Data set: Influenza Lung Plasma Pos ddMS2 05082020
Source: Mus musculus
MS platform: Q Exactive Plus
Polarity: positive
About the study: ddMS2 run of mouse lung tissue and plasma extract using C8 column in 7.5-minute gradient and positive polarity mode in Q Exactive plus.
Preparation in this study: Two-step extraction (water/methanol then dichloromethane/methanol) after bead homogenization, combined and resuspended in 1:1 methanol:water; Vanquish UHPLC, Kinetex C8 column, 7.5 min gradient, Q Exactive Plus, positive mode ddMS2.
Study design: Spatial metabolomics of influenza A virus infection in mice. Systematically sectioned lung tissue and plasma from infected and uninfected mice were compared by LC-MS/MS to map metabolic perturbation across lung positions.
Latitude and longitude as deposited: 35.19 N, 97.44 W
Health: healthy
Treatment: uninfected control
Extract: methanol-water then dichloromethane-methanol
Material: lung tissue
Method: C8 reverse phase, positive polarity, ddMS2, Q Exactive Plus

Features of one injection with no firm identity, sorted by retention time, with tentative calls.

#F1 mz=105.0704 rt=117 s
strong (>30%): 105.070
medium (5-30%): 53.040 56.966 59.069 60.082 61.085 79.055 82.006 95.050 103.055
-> The ion is C8H9+.

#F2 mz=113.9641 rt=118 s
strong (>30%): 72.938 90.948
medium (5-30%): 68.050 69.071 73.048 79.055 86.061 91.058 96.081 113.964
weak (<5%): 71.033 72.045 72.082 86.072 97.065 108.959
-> Reads as iron adduct ion (FeC2H4NO+).

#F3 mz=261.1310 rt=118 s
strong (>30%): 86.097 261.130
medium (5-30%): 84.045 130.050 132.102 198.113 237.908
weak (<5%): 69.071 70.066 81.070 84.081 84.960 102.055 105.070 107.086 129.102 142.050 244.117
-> Reads as inorganic or metal-containing ion. This scan alone may not settle the call.

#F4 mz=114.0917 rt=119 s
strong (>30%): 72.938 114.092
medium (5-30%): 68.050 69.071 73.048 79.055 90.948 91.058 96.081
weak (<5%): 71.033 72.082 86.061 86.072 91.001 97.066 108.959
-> Likely formula C6H11NO ([M+H]+, ion C6H12NO+).

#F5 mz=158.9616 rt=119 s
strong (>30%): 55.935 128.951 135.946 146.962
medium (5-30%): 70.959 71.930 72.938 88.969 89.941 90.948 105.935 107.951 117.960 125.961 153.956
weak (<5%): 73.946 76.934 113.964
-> Reads as inorganic or metal-containing ion.

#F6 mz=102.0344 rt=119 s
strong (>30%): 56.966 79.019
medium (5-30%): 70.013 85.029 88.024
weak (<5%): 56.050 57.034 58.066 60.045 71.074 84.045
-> Unassigned.

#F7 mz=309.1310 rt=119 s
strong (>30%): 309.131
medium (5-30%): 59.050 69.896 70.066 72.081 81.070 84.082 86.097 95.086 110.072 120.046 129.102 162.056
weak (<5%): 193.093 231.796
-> Fragments with one fitting formula: 110.072 C5H8N3+, 95.086 C7H11+, 86.097 C5H12N+, 84.082 C5H10N+, 81.070 C6H9+, 72.081 C4H10N+, 70.066 C4H8N+, 59.050 C3H7O+.

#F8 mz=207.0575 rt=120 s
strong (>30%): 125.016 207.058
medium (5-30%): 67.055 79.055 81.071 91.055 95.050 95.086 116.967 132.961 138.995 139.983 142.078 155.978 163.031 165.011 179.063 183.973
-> Tentative composition C12H12ClO+. This ion alone may not settle the call.
Annotated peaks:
  207.058 C12H12ClO+ precursor
  179.063 C11H12Cl+ (CO lost)
  165.011 C9H6ClO+ (C3H6 lost)
  163.031 C10H8Cl+ (C2H4O lost)
  142.078 C11H10+•
  138.995 C7H4ClO+ (C5H8 lost)
  125.016 C7H6Cl+ (C5H6O lost)
  95.050 C6H7O+
  91.055 C7H7+
  81.071 C6H9+
  79.055 C6H7+
  67.055 C5H7+
